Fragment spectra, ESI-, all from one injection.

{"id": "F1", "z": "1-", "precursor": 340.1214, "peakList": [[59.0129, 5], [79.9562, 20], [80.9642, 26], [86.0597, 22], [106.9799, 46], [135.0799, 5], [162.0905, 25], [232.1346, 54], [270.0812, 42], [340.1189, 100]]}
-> Best ion formula, uncertain: C16H22NO5S-. Estimated probability 0.65.
Peaks: 340.1189 C16H22NO5S- (precursor); 162.0905 C10H12NO- loss of C6H10O4S; 135.0799 C9H11O-; 106.9799 C2H3O3S-; 86.0597 C4H8NO-; 80.9642 HO3S-; 59.0129 C2H3O2-

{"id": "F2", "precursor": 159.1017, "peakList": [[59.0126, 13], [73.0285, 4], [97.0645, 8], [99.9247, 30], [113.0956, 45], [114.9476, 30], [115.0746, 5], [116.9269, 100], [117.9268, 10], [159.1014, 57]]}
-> Ion formula C8H15O3-; adduct and structure open. Some main peaks are unassigned, so the spectrum may be mixed.

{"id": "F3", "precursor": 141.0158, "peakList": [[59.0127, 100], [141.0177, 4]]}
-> Best ion formula, uncertain: C4H6NaO4-. Another ion of the same compound would help confirm this. Estimated probability 0.59.
Peaks: 59.0127 C2H3O2- loss of C2H3NaO2

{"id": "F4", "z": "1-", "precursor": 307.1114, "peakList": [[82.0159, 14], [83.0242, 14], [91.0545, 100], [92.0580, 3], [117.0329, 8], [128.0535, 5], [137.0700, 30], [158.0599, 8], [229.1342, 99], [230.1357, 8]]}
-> [M-H]- of C15H20N2O3S, probably benzylpenilloic acid, CC1(C)SC(CNC(=O)Cc2ccccc2)NC1C(=O)O. Class: Carboxylic acids and derivatives. Estimated probability 0.72.
Structure candidates for C15H20N2O3S [M-H]-, most likely first: benzylpenilloic acid, CC1(C)SC(CNC(=O)Cc2ccccc2)NC1C(=O)O: 0.72; none of these: 0.28
Peaks: 158.0599 C10H8NO- loss of C5H11NO2S; 137.0700 C7H9N2O- loss of C8H10O2S; 128.0535 C6H10NS- loss of C9H9NO3; 117.0329 C8H5O- loss of C7H14N2O2S; 91.0545 C7H7-; 83.0242 C3H3N2O-; 82.0159 C3H2N2O-•

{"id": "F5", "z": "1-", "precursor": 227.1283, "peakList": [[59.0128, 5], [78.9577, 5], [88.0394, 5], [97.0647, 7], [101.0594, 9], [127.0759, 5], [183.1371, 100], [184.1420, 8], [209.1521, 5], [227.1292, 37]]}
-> Tentatively the lipid FA 12:2;O2 (C12H20O4, [M-H]-). Estimated probability 0.52.
Peaks: 183.1371 C11H19O2- loss of CO2; 127.0759 C7H11O2- loss of C5H8O2; 101.0594 C5H9O2- loss of C7H10O2; 97.0647 C6H9O- loss of C6H10O3; 59.0128 C2H3O2- loss of C10H16O2

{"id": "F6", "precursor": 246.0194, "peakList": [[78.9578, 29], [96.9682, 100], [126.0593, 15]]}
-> Formula candidates: C5H13NO6PS- (78% of fragment height). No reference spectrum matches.

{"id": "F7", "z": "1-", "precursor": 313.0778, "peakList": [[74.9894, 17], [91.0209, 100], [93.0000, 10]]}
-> Formula candidates: C11H21O6S2- (83% of fragment height). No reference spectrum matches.

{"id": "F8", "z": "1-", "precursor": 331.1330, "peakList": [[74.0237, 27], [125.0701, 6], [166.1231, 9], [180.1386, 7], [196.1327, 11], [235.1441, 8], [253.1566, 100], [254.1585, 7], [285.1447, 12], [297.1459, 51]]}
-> Likely formula C14H24N2O5S ([M-H]-, ion C14H23N2O5S-).

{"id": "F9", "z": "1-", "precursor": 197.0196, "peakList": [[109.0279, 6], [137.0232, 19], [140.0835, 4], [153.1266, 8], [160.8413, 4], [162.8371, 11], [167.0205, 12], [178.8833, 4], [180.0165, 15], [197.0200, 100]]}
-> Ion formula C7H5N2O5-; adduct and structure open. This scan alone may not settle the call.

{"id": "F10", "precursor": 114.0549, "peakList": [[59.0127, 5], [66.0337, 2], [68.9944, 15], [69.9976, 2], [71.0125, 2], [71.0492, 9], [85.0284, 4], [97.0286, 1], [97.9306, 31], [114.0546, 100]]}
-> Likely formula C5H9NO2 ([M-H]-, ion C5H8NO2-).

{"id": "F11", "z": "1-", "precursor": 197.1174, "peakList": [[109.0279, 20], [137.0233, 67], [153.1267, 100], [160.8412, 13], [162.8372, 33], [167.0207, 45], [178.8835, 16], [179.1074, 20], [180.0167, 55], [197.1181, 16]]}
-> Ion formula C11H17O3-; adduct and structure open.

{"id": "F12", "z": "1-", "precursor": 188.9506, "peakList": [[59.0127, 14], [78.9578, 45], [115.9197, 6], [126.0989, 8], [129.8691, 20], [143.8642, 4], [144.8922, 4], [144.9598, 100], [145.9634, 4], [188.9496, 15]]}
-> Likely formula C7H4Cl2O2 ([M-H]-, ion C7H3Cl2O2-). Estimated probability 0.87.
Peaks: 188.9496 C7H3Cl2O2- (precursor); 144.9598 C6H3Cl2- loss of CO2; 78.9578 CClO2- loss of C6H3Cl

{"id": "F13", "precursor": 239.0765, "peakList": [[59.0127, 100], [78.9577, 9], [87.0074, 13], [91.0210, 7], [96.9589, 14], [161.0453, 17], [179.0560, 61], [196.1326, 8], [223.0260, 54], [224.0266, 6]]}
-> Ion formula C8H15O8-; adduct and structure open.

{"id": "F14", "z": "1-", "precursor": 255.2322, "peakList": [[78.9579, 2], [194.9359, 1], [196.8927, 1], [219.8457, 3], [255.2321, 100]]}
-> Best ion formula, uncertain: C16H31O2-.

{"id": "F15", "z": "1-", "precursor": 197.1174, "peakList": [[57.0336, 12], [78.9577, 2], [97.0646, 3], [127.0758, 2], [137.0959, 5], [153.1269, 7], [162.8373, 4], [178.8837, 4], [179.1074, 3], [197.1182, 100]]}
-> Mass differences fit CO2 to 153.1269, C2H4O2 to 137.0959. Formula candidates: C11H17O3- (62% of fragment height). Assuming C11H17O3-: main product ions: 153.1269 C10H17O-, 137.0959 C9H13O-, 127.0758 C7H11O2-, 97.0646 C6H9O-, 57.0336 C3H5O-. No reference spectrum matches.

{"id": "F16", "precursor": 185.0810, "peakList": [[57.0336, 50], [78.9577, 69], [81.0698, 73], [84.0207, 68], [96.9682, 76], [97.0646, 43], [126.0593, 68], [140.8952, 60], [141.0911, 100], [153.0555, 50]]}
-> Likely formula C9H14O4 ([M-H]-, ion C9H13O4-).

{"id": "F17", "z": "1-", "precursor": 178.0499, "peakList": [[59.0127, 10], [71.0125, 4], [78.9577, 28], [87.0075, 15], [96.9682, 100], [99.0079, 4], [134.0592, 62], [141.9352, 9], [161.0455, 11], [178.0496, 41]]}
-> Likely formula C9H9NO3 ([M-H]-, ion C9H8NO3-).

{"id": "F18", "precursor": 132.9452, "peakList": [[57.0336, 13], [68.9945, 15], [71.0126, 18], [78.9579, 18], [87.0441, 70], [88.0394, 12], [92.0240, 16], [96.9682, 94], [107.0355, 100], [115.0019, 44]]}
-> Mass differences fit HCl to 96.9682. No confident formula. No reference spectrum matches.

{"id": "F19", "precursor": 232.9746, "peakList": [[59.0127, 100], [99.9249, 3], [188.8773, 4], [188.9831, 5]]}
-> Low-mass fragments fit 59.0127 C2H3O2-. Formula candidates: C7H5O7S- (54% of fragment height). The first would be C7H6O7S as [M-H]-. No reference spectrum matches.

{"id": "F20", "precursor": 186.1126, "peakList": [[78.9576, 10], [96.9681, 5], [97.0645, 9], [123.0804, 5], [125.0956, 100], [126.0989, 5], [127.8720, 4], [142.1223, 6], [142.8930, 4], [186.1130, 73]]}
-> [M-H]- of C9H17NO3; best candidate, uncertain: 9-amino-9-oxononanoic acid, NC(=O)CCCCCCCC(=O)O. Estimated probability 0.58.
Structure candidates for C9H17NO3 [M-H]-, most likely first: 9-amino-9-oxononanoic acid, NC(=O)CCCCCCCC(=O)O: 0.58; 8-amino-2-methyl-8-oxooctanoic acid, CC(CCCCCC(N)=O)C(=O)O: 0.04; none of these: 0.38
Peaks: 186.1130 C9H16NO3- (precursor); 142.1223 C8H16NO- loss of CO2; 125.0956 C8H13O- loss of CH3NO2; 123.0804 C8H11O- loss of CH5NO2; 97.0645 C6H9O- loss of C3H7NO2

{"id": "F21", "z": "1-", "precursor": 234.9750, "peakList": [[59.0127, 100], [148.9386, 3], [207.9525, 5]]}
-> Low-mass fragments fit 59.0127 C2H3O2-. Formula candidates: C3H9O8P2- (44% of fragment height). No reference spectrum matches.

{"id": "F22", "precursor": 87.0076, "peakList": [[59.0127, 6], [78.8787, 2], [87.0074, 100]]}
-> Best ion formula, uncertain: C3H3O3-. This scan alone may not settle the call. Estimated probability 0.73.
Structure candidates for C3H4O3 [M-H]-, most likely first: Glycidic acid, O=C(O)C1CO1: 0.20; 2,3-dihydroxycyclopropan-1-one, O=C1C(O)C1O: 0.04; none of these: 0.76
Peaks: 87.0074 C3H3O3- (precursor); 59.0127 C2H3O2- loss of CO

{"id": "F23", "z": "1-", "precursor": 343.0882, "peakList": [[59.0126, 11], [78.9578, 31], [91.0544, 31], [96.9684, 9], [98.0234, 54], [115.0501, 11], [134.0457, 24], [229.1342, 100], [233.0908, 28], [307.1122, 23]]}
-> Best ion formula, uncertain: C15H20ClN2O3S-. Another ion of the same compound would help confirm this. Estimated probability 0.83.
Peaks: 115.0501 C4H7N2O2-; 98.0234 C4H4NO2-; 96.9684 CH2ClO3-; 91.0544 C7H7-; 78.9578 CClO2-; 59.0126 C2H3O2-

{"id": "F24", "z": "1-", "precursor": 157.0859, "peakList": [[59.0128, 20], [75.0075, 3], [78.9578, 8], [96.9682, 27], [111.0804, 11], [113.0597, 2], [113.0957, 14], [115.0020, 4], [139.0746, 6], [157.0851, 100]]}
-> Ion formula C8H13O3-; adduct and structure open. Estimated probability 0.97.
Peaks: 157.0851 C8H13O3- (precursor); 139.0746 C8H11O2- loss of H2O; 113.0957 C7H13O- loss of CO2; 113.0597 C6H9O2- loss of C2H4O; 111.0804 C7H11O- loss of CH2O2; 75.0075 C2H3O3- loss of C6H10; 59.0128 C2H3O2- loss of C6H10O

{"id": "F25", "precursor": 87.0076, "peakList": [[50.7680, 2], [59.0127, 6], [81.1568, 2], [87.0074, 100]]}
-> Best ion formula, uncertain: C3H3O3-. This scan alone may not settle the call. Estimated probability 0.73.
Structure candidates for C3H4O3 [M-H]-, most likely first: Glycidic acid, O=C(O)C1CO1: 0.20; 2,3-dihydroxycyclopropan-1-one, O=C1C(O)C1O: 0.04; none of these: 0.76
Peaks: 87.0074 C3H3O3- (precursor); 59.0127 C2H3O2- loss of CO

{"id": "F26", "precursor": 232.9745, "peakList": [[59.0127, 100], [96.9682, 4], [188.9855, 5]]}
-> Low-mass fragments fit 59.0127 C2H3O2-. Formula candidates: C7H5O7S- (62% of fragment height). The first would be C7H6O7S as [M-H]-. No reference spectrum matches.

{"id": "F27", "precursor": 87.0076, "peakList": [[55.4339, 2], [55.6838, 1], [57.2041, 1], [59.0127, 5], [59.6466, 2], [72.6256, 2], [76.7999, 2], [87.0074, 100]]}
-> Best ion formula, uncertain: C3H3O3-. This scan alone may not settle the call.

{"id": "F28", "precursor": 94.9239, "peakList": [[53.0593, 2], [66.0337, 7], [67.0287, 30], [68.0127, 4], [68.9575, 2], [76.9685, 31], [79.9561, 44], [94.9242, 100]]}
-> No confident formula. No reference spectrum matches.

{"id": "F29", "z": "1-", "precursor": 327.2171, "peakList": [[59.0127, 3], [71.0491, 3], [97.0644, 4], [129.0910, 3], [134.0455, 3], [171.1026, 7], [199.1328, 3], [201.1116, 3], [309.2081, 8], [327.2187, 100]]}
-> Low-mass fragments fit 59.0127 C2H3O2-. No confident formula. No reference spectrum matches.

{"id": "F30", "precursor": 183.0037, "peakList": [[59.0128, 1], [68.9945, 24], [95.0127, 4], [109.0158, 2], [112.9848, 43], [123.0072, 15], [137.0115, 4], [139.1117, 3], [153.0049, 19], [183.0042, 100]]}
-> Likely formula C6H4N2O5 ([M-H]-, ion C6H3N2O5-). Some main peaks are unassigned, so the spectrum may be mixed.

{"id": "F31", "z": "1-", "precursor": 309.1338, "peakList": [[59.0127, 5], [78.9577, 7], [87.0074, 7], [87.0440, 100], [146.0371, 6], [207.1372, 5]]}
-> Likely formula C16H22O6 ([M-H]-, ion C16H21O6-). Estimated probability 0.86.
Peaks: 207.1372 C13H19O2- loss of C3H2O4; 87.0440 C4H7O2-; 87.0074 C3H3O3-; 59.0127 C2H3O2-

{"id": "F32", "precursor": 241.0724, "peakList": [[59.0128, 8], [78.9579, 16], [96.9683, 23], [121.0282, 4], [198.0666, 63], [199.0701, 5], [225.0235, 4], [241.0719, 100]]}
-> [M-H]- of C12H10N4O2; best candidate, uncertain: lumichrome, Cc1cc2nc3[nH]c(=O)[nH]c(=O)c3nc2cc1C. Class: Pteridines and derivatives. Estimated probability 0.62.
Structure candidates for C12H10N4O2 [M-H]-, most likely first: lumichrome, Cc1cc2nc3[nH]c(=O)[nH]c(=O)c3nc2cc1C: 0.62; none of these: 0.38
Peaks: 241.0719 C12H9N4O2- (precursor); 198.0666 C11H8N3O- loss of HNCO; 121.0282 C7H5O2- loss of C5H4N4; 59.0128 C2H3O2- loss of C10H6N4

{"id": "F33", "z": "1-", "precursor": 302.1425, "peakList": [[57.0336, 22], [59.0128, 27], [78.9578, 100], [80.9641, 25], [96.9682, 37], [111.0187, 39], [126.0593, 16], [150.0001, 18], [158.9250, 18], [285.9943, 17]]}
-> Low-mass fragments fit 59.0128 C2H3O2-, 57.0336 C3H5O-. No confident formula. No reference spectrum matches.

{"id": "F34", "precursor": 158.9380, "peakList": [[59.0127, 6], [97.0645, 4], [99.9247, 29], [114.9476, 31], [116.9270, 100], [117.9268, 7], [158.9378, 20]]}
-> Likely inorganic or metal-containing ion. Estimated probability 0.80.

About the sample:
Study organism: Rattus norvegicus
Acquired on: Thermo Q Exactive HF-X Orbitrap
Method: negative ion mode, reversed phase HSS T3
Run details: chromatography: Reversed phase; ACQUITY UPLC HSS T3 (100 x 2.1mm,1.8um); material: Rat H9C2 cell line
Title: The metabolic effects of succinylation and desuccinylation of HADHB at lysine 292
